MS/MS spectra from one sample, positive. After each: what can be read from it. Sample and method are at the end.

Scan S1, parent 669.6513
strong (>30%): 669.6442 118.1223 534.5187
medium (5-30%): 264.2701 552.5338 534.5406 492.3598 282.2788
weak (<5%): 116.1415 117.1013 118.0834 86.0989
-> Low-mass fragments fit 118.1223 C6H16NO+. Formula candidates: C41H85N2O4+ 0.08. Elutes at 7.1 min.

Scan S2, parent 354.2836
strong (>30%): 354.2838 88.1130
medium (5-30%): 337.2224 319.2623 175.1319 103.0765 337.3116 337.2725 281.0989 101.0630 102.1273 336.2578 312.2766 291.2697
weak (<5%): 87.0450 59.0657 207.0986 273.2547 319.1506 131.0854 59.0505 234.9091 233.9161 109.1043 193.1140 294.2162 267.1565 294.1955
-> Tentative composition C17H40NO6+. The call may need more than this one scan. Elutes at 8.8 min.

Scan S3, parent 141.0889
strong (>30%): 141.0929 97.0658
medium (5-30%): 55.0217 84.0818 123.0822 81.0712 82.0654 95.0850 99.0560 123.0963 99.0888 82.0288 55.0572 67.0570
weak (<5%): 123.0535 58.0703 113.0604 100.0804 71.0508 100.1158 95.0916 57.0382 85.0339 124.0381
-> Low-mass fragments fit 99.0560 C4H7N2O+, 97.0658 C6H9O+, 95.0850 C7H11+, 84.0818 C5H10N+, 82.0654 C5H8N+, 82.0288 C4H4NO+. Elutes at 9.1 min.

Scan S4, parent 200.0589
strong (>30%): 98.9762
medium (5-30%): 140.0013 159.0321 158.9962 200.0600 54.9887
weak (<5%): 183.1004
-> Probably not a sample metabolite as such: calcium adduct ion, CaC7H14NO3+. Elutes at 6.9 min.

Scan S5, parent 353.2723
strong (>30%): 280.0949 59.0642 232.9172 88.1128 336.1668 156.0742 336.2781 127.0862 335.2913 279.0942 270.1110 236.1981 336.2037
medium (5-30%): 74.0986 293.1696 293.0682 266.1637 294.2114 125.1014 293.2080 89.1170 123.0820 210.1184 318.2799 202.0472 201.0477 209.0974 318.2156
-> Low-mass fragments fit 88.1128 C5H14N+. Elutes at 9.4 min.

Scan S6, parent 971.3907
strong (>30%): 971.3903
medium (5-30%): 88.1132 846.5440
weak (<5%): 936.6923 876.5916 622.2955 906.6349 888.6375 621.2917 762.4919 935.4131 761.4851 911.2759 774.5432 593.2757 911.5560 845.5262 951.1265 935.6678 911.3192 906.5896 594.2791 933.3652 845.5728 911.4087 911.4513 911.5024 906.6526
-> Losses from the precursor: HCl to 935.4131. Low-mass fragments fit 88.1132 C5H14N+. Elutes at 10.3 min.

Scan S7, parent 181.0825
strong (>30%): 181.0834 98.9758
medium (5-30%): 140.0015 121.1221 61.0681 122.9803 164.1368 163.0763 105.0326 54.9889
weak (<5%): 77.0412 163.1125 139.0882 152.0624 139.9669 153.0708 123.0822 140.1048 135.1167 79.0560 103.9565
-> Tentative composition C8H14NaO3+. The call may need more than this one scan. Elutes at 8.8 min.

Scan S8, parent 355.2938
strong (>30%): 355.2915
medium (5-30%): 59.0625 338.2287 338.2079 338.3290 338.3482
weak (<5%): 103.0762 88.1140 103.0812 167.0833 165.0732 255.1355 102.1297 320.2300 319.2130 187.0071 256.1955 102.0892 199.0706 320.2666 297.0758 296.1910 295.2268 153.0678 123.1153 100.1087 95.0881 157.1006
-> Tentative composition C20H39N2O3+. Another ion of the same compound would help confirm this. Elutes at 6.3 min.

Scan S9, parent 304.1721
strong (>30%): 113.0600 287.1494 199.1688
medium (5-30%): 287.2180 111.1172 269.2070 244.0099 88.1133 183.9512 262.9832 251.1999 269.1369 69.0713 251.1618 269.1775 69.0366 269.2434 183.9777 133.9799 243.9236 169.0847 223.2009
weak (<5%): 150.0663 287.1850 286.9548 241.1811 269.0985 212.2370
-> Formula candidates: C14H26NO6+ 0.56. Assuming C14H26NO6+: peaks explained: 287.1494 C14H23O6+, 269.1369 C14H21O5+, 199.1688 C12H23O2+, 169.0847 C9H13O3+, 113.0600 C6H9O2+, 111.1172 C8H15+. Elutes at 10.1 min.

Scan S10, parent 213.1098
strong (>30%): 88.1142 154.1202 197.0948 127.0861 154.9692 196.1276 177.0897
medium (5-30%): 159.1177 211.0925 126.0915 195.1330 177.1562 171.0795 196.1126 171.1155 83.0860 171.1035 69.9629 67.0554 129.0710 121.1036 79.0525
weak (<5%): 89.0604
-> Losses from the precursor: 2 H2O to 177.0897. Low-mass fragments fit 83.0860 C6H11+. Elutes at 7.4 min.

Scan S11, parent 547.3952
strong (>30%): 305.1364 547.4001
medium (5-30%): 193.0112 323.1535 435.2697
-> C33H55O6+; most likely C33H54O6 as [M+H]+. No structure assigned. Elutes at 6.7 min.
Assigned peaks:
- 193.0112: C9H5O5+
- 305.1364: C17H21O5+
- 435.2697: C25H39O6+
- 547.4001: C33H55O6+ precursor
Ranked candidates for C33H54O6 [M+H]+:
- Tris(2-ethylhexyl)trimellitate, CCCCC(CC)COC(=O)c1ccc(C(=O)OCC(CC)CCCC)c(C(=O)OCC(CC)CCCC)c1 (30%)
- trioctyl benzene-1,2,4-tricarboxylate, CCCCCCCCOC(=O)c1ccc(C(=O)OCCCCCCCC)c(C(=O)OCCCCCCCC)c1 (15%)
- tris(6-methylheptyl) benzene-1,2,4-tricarboxylate, CC(C)CCCCCOC(=O)c1ccc(C(=O)OCCCCCC(C)C)c(C(=O)OCCCCCC(C)C)c1 (14%)
- not listed (41%)

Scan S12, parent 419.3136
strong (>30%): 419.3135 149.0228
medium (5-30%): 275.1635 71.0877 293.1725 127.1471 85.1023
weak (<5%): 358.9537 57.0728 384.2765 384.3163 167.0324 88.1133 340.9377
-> Likely Diisononyl phthalate, CC(C)CCCCCCOC(=O)c1ccccc1C(=O)OCCCCCCC(C)C or a close isomer (C26H42O4, [M+H]+). Elutes at 9.0 min.
Assigned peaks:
- 85.1023: C6H13+
- 127.1471: C9H19+
- 149.0228: C8H5O3+
- 167.0324: C8H7O4+
- 275.1635: C17H23O3+
- 293.1725: C17H25O4+
- 419.3135: C26H43O4+ precursor
Ranked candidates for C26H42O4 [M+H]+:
- Diisononyl phthalate, CC(C)CCCCCCOC(=O)c1ccccc1C(=O)OCCCCCCC(C)C (38%)
- Bis(3,5,5-trimethylhexyl) phthalate, CC(CCOC(=O)c1ccccc1C(=O)OCCC(C)CC(C)(C)C)CC(C)(C)C (8%)
- not listed (54%)

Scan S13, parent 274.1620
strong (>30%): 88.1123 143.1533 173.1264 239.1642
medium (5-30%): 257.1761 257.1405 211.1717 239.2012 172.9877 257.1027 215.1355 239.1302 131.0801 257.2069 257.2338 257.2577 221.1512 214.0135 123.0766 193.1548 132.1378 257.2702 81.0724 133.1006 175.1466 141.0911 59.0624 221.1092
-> Low-mass fragments fit 143.1533 C8H19N2+, 133.1006 C10H13+, 132.1378 C7H18NO+, 88.1123 C5H14N+. Elutes at 9.7 min.

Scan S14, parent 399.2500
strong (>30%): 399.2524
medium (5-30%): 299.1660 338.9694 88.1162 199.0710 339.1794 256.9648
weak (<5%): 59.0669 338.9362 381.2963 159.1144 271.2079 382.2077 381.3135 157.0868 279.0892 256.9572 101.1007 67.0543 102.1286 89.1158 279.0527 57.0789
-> Tentative composition C18H40O7P+. The call may need more than this one scan. Elutes at 7.5 min.

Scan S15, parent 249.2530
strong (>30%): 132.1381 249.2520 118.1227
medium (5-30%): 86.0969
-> Low-mass fragments fit 132.1381 C7H18NO+, 118.1227 C6H16NO+. Elutes at 9.1 min.

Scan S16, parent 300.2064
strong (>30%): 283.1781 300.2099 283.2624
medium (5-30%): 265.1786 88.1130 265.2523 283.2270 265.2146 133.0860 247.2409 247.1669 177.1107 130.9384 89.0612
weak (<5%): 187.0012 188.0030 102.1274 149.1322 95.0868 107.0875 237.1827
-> Losses from the precursor: NH3 to 283.1781. Low-mass fragments fit 88.1130 C5H14N+. Elutes at 9.4 min.

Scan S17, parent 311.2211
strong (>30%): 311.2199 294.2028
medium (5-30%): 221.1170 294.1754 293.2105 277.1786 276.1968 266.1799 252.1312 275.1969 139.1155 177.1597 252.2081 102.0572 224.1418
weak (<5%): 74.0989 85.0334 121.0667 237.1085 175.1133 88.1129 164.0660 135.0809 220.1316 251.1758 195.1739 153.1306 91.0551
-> Tentative composition C18H31O4+. Elutes at 6.9 min.

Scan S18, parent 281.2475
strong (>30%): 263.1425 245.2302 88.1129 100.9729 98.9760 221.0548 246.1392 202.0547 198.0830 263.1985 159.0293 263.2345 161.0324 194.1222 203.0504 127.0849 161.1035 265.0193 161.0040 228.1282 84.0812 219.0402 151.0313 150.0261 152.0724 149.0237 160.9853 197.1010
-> Low-mass fragments fit 88.1129 C5H14N+. Elutes at 7.9 min.

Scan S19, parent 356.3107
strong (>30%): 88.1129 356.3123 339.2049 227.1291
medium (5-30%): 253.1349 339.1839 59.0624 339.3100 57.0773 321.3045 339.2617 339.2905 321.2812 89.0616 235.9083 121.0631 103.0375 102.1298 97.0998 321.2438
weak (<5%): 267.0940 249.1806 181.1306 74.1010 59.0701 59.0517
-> Low-mass fragments fit 103.0375 C4H7O3+, 97.0998 C7H13+, 88.1129 C5H14N+. Elutes at 6.5 min.

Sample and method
Material: standard lipid mix
Run type: standard
Study: Metabolomics Workbench ST000819 - GNPS - Looking for changes in lipid levels with knock out of ACADM (shACADM) (part II)
